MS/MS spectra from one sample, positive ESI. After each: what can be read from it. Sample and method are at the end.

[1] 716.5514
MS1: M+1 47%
87.0444 9 C4H7O2+
89.0601 100 C4H9O2+
133.0858 56 C6H13O3+
177.1115 11 C8H17O4+
341.0247 8
365.0306 9
395.2098 10
637.6873 8
664.0862 9
700.4088 12
Which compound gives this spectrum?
[M+NH4]+ of C36H74O12; a weak lead is CCCCCCCCCCCCCCOCCOCCOCCOCCOCCOCCOCCOCCOCCOCCOCCO or something close to it. Class: Organooxygen compounds. Confidence 0.51. RT 484 s. Energy setting: 30.
Possible structures for C36H74O12 [M+NH4]+ (probability): CCCCCCCCCCCCCCOCCOCCOCCOCCOCCOCCOCCOCCOCCOCCOCCO, p=0.35 | none of these, p=0.65

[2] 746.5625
87.0446 5 C4H7O2+
89.0600 56 C4H9O2+
91.0578 4
131.0855 7 C10H11+
133.0858 34 C6H13O3+
143.0853 5 C11H11+
355.2993 6 C25H39O+
384.3253 100
385.3286 16
401.3515 27
What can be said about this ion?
Tentative composition C37H80NO13+. The call may need more than this one scan. Confidence 0.71. The spectrum may be mixed. RT 486 s. Energy setting: 30.

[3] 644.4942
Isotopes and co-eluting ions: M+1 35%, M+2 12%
89.0601 100 C4H9O2+
130.9193 8
133.0858 55 C6H13O3+
164.1044 7
177.1120 8 C8H17O4+
237.2066 7
241.7854 7
498.2148 7
Best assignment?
Ion C32H70NO11+, likely [M+NH4]+ of C32H66O11; structure open. Class: Organooxygen compounds. Confidence 0.86. RT 487 s. Energy setting: 30.
Possible structures for C32H66O11 [M+NH4]+ (probability): CCCCCCCCCCCCOCCOCCOCCOCCOCCOCCOCCOCCOCCOCCO, p=0.20 | CC(C)CC(C)CC(CC(C)C)OCCOCCOCCOCCOCCOCCOCCOCCOCCOCCO, p=0.06 | CCCCCCCCCCC(C)OCCOCCOCCOCCOCCOCCOCCOCCOCCOCCO (in silico), p=0.04 | none of these, p=0.70

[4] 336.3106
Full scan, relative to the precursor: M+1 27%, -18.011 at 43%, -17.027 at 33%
61.9882 24
83.0857 25 C6H11+
89.0601 100
151.0963 47 C6H15O4+
262.1726 24
Identity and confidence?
[M+NH4]+ of C18H38O4; a weak lead is Triethylene Glycol Monododecyl Ether, CCCCCCCCCCCCOCCOCCOCCO or something close to it. The call may need more than this one scan. Confidence 0.50. RT 483 s. Energy setting: 30.
Possible structures for C18H38O4 [M+NH4]+ (probability): Triethylene Glycol Monododecyl Ether, CCCCCCCCCCCCOCCOCCOCCO, p=0.50 | none of these, p=0.50

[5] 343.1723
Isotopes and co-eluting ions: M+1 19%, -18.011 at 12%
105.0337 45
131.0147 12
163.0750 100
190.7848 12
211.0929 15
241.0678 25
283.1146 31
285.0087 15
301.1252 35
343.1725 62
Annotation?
Neutral losses: C3H6 to 301.1252. RT 484 s. Energy setting: 30.

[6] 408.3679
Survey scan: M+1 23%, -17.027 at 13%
89.0600 100
133.0860 51
177.0244 14
195.1229 55 C8H19O5+
234.1494 15
249.1664 16
329.7647 18
Best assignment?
[M+NH4]+ of C22H46O5; a weak lead is 2-[2-[2-(2-tetradecoxyethoxy)ethoxy]ethoxy]ethanol, CCCCCCCCCCCCCCOCCOCCOCCOCCO or something close to it. Class: Organooxygen compounds. Confidence 0.51. RT 486 s. Energy setting: 30.
Possible structures for C22H46O5 [M+NH4]+ (probability): 2-[2-[2-(2-tetradecoxyethoxy)ethoxy]ethoxy]ethanol, CCCCCCCCCCCCCCOCCOCCOCCOCCO, p=0.37 | none of these, p=0.63

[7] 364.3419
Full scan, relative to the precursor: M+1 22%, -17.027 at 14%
71.0860 41 C5H11+
89.0601 80
151.0962 100 C6H15O4+
272.9862 37
Best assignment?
Tentative composition C20H46NO4+. Confidence 0.62. RT 487 s. Energy setting: 30.
Possible structures for C20H42O4 [M+NH4]+ (probability): 2-[2-(2-tetradecoxyethoxy)ethoxy]ethanol, CCCCCCCCCCCCCCOCCOCCOCCO, p=0.29 | 2-[2-(2-tetradecan-2-yloxyethoxy)ethoxy]ethanol, CCCCCCCCCCCCC(C)OCCOCCOCCO, p=0.03 | none of these, p=0.68

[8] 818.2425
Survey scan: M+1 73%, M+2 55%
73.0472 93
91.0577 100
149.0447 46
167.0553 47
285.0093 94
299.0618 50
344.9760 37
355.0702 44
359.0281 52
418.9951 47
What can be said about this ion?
Fragments with one fitting formula: 149.0447 C5H9O5+. RT 488 s. Energy setting: 30.

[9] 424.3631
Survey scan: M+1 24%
89.0600 100
133.0857 68
173.1074 12
239.1482 31 C10H23O6+
296.0306 15
321.0465 14
362.2885 12
What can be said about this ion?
Likely Laureth-5, CCCCCCCCCCCCOCCOCCOCCOCCOCCO or a close isomer (C22H46O6, [M+NH4]+). Class: Organooxygen compounds. Confidence 0.89. RT 485 s. Energy setting: 30.
Possible structures for C22H46O6 [M+NH4]+ (probability): Laureth-5, CCCCCCCCCCCCOCCOCCOCCOCCOCCO, p=0.34 | CCCCCCCCCCC(C)OCCOCCOCCOCCOCCO, p=0.06 | none of these, p=0.60

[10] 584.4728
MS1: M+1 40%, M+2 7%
89.0601 100 C4H9O2+
92.8753 6
133.0858 57 C6H13O3+
144.1479 8
154.9633 6
177.1116 13 C8H17O4+
212.0029 7
212.0209 37
403.9192 6
What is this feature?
[M+NH4]+ of C30H62O9; a weak lead is CCCCCCCCCCCCCCOCCOCCOCCOCCOCCOCCOCCOCCO or something close to it. Class: Organooxygen compounds. Confidence 0.52. RT 483 s. Energy setting: 30.
Possible structures for C30H62O9 [M+NH4]+ (probability): CCCCCCCCCCCCCCOCCOCCOCCOCCOCCOCCOCCOCCO, p=0.44 | none of these, p=0.56

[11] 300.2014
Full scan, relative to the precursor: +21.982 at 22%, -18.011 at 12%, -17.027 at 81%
76.1064 20
79.9865 18
89.0601 100 C4H9O2+
133.0859 41 C6H13O3+
170.0562 20
194.8686 20
227.7384 19
272.7280 20
Identity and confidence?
[M+NH4]+ of C12H26O7; best candidate, uncertain: Hexaethylene glycol, OCCOCCOCCOCCOCCOCCO. Confidence 0.56. RT 485 s. Energy setting: 30.
Possible structures for C12H26O7 [M+NH4]+ (probability): Hexaethylene glycol, OCCOCCOCCOCCOCCOCCO, p=0.56 | none of these, p=0.44

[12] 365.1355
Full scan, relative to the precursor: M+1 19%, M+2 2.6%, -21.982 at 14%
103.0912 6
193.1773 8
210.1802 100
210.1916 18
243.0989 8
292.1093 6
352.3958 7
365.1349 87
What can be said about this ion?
Tentative composition C20H22NaO5+. Another ion of the same compound would help confirm this. Some main peaks are unassigned, so the spectrum may be mixed. RT 483 s. Energy setting: 30.

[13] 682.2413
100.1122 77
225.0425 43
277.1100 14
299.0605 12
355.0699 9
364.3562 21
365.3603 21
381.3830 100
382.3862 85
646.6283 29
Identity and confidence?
Fragments with one fitting formula: 100.1122 C6H14N+. The spectrum may be mixed. RT 484 s. Energy setting: 30.

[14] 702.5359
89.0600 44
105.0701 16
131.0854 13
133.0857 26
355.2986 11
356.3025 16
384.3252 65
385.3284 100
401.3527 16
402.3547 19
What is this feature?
Tentative composition C35H76NO12+. The call may need more than this one scan. The spectrum may be mixed. RT 485 s. Energy setting: 30.

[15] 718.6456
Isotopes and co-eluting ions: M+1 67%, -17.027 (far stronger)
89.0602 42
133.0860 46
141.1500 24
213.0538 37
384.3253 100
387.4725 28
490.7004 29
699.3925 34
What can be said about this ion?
Fragments with one fitting formula: 133.0860 C6H13O3+, 89.0602 C4H9O2+. RT 488 s. Energy setting: 30.

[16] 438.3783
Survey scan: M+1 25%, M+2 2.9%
89.0600 100
104.8694 6
108.9393 7
133.0858 90
151.0959 12 C6H15O4+
177.1117 14
239.1484 22 C10H23O6+
420.8314 9
Best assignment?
Ion C23H52NO6+, likely [M+NH4]+ of C23H48O6; structure open. Class: Organooxygen compounds. Confidence 0.88. RT 483 s. Energy setting: 30.
Possible structures for C23H48O6 [M+NH4]+ (probability): 2-[2-[2-[2-(2-tridecoxyethoxy)ethoxy]ethoxy]ethoxy]ethanol, CCCCCCCCCCCCCOCCOCCOCCOCCOCCO, p=0.13 | CCCCCCCCCCCC(C)OCCOCCOCCOCCOCCO (in silico), p=0.08 | CCCCCCCC(CCCCC)OCCOCCOCCOCCOCCO, p=0.03 | none of these, p=0.76

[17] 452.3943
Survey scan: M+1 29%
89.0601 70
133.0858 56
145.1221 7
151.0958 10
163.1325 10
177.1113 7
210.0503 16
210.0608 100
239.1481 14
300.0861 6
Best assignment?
Tentative composition C24H54NO6+. The call may need more than this one scan. RT 484 s. Energy setting: 30.

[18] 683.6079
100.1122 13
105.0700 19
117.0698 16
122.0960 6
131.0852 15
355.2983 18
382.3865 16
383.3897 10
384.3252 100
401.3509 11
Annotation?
Fragments with one fitting formula: 131.0852 C10H11+, 117.0698 C9H9+, 105.0700 C8H9+, 100.1122 C6H14N+. The spectrum may be mixed. RT 489 s. Energy setting: 30.

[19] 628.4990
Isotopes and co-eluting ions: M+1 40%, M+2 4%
89.0601 100 C4H9O2+
91.0580 7
133.0857 61 C6H13O3+
177.1120 15 C8H17O4+
211.9294 50
267.2318 7 C17H31O2+
315.1133 7
462.5530 7
501.0886 7
507.6593 6
What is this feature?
Tentative composition C32H70NO10+. This scan alone may not settle the call. Confidence 0.73. RT 484 s. Energy setting: 30.
Possible structures for C32H66O10 [M+NH4]+ (probability): CCCCCCCCCCCCCCOCCOCCOCCOCCOCCOCCOCCOCCOCCO, p=0.24 | none of these, p=0.76

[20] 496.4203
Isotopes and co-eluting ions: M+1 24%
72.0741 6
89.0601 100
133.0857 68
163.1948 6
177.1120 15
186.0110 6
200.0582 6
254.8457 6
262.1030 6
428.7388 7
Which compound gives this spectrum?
[M+NH4]+ of C26H54O7; a weak lead is 3,6,9,12,15,18-Hexaoxadotriacontan-1-ol, CCCCCCCCCCCCCCOCCOCCOCCOCCOCCOCCO or something close to it. Class: Organooxygen compounds. Confidence 0.51. RT 483 s. Energy setting: 30.
Possible structures for C26H54O7 [M+NH4]+ (probability): 3,6,9,12,15,18-Hexaoxadotriacontan-1-ol, CCCCCCCCCCCCCCOCCOCCOCCOCCOCCOCCO, p=0.28 | none of these, p=0.72

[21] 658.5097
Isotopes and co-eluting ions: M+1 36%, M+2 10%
89.0601 100 C4H9O2+
133.0857 66 C6H13O3+
177.1116 10 C8H17O4+
213.9687 12
213.9815 6
286.3571 4
Which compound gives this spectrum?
Ion C33H72NO11+, likely [M+NH4]+ of C33H68O11; structure open. Class: Organooxygen compounds. Confidence 0.77. RT 483 s. Energy setting: 30.
Possible structures for C33H68O11 [M+NH4]+ (probability): C13-Alcohol-10-ethoxylate, CCCCCCCCCCCCCOCCOCCOCCOCCOCCOCCOCCOCCOCCOCCO, p=0.15 | CCCCCCCCCCCC(C)OCCOCCOCCOCCOCCOCCOCCOCCOCCOCCO, p=0.15 | CC(C)CCCCCCCCCCOCCOCCOCCOCCOCCOCCOCCOCCOCCOCCO, p=0.05 | none of these, p=0.65

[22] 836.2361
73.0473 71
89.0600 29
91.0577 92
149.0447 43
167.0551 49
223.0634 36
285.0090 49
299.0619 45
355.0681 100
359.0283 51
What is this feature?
Reads as siloxane background ion. Confidence 0.95. The spectrum may be mixed. RT 487 s. Energy setting: 30.

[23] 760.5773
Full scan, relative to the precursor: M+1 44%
59.0610 58
60.0562 23
64.0783 12
87.0444 15 C4H7O2+
89.0600 100 C4H9O2+
133.0858 44 C6H13O3+
177.1122 13 C8H17O4+
384.3247 59
401.3520 20
563.5916 12
Identity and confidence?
Tentative composition C38H82NO13+. Confidence 0.64. RT 488 s. Energy setting: 30.
Possible structures for C38H78O13 [M+NH4]+ (probability): CCCCCCCCCCCCCCOCCOCCOCCOCCOCCOCCOCCOCCOCCOCCOCCOCCO, p=0.10 | none of these, p=0.90

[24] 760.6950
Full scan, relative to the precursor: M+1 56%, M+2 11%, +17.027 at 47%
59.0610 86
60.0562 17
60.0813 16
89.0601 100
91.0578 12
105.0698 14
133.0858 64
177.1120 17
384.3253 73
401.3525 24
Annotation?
Fragments with one fitting formula: 133.0858 C6H13O3+, 105.0698 C8H9+, 89.0601 C4H9O2+, 60.0813 C3H10N+. RT 485 s. Energy setting: 30.

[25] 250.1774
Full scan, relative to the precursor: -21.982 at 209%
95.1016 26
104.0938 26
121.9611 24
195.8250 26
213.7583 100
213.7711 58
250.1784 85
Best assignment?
Composition C13H25NNaO2+; not identified further. Another ion of the same compound would help confirm this. Some main peaks are unassigned, so the spectrum may be mixed. RT 489 s. Energy setting: 30.

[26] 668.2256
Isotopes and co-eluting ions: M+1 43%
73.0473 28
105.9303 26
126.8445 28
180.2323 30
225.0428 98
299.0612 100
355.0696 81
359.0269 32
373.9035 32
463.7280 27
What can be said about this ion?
Reads as siloxane background ion. This scan alone may not settle the call. Confidence 0.93. RT 485 s. Energy setting: 30.

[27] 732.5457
89.0601 92 C4H9O2+
133.0857 54 C6H13O3+
177.1116 12 C8H17O4+
198.1209 8
375.0494 10
384.3253 100 C26H42NO+
401.3513 29
537.6027 10
647.4306 8
What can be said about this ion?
Tentative composition C36H78NO13+. The call may need more than this one scan. Confidence 0.78. The spectrum may be mixed. RT 488 s. Energy setting: 30.

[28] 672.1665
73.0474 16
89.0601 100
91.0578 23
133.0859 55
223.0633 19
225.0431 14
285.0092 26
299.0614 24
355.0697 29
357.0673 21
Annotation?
Reads as siloxane background ion. Confidence 0.95. The spectrum may be mixed. RT 486 s. Energy setting: 30.

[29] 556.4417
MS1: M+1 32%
66.0986 8
76.8985 6
89.0600 100 C4H9O2+
119.9557 7
120.9912 8
133.0857 60 C6H13O3+
170.0963 7 C12H12N+
186.9597 7
199.9756 8
400.9969 8
Identity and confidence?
Ion C28H62NO9+, likely [M+NH4]+ of C28H58O9; structure open. Confidence 0.74. RT 484 s. Energy setting: 30.
Possible structures for C28H58O9 [M+NH4]+ (probability): Octaethylene glycol monododecyl ether, CCCCCCCCCCCCOCCOCCOCCOCCOCCOCCOCCOCCO, p=0.46 | CCCCCCOCCOCCOCCOCCOCCOCCOCCOCCOCCCCCC, p=0.13 | CCCCCCCOCCOCCOCCOCCOCCOCCOCCOCCOCCCCC, p=0.07 | none of these, p=0.34

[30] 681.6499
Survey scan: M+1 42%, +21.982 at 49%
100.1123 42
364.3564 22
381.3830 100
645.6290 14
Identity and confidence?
Composition C42H85N2O4+; not identified further. RT 490 s. Energy setting: 30.

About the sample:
Acquired on: Thermo Q Exactive HF-X Orbitrap
This injection: run type: pooled QC; method: reversed phase C30, polarity switching; material: Blood (plasma); chromatography: Reversed phase; Thermo Accucore C30 (150 x 2.1 mm, 2.6 µm); sec fraction: QC Pool; sample source: Plasma VLDL Fraction
Title: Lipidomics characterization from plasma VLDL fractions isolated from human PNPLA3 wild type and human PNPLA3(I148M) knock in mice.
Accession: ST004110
